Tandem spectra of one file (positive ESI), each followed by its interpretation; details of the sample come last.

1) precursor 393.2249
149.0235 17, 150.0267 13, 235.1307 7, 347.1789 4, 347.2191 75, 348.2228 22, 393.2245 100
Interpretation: Ion C20H34NaO6+, likely [M+Na]+ of C20H34O6; structure open. (p = 0.82). RT = 4.8 min.
Peaks:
  149.0235 C8H5O3+
  235.1307 C12H20NaO3+
  347.2191 C19H32NaO4+ (loss of CH2O2)
  393.2245 precursor

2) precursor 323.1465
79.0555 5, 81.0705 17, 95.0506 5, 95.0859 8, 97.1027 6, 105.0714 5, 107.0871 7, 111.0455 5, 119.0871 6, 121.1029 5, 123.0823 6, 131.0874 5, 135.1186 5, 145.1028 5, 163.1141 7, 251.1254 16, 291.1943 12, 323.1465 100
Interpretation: Tentative composition C15H24NaO6+. This scan alone may not settle the call. RT = 4.7 min

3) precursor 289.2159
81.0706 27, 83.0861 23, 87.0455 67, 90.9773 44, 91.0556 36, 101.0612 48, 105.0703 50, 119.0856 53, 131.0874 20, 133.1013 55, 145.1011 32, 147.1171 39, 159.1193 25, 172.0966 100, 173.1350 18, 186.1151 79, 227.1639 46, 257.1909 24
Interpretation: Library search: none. Formula: undetermined. Losses from the precursor: CH4O to 257.1909. Small ions: 147.1171 C11H15+, 145.1011 C11H13+, 133.1013 C10H13+, 119.0856 C9H11+, 105.0703 C8H9+, 83.0861 C6H11+, 81.0706 C6H9+. RT = 4.8 min

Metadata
Organism or sample type: Zea mays
Acquired on: Q-Exactive
Sample: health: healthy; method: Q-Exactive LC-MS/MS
Project: 3D-Maize I
MassIVE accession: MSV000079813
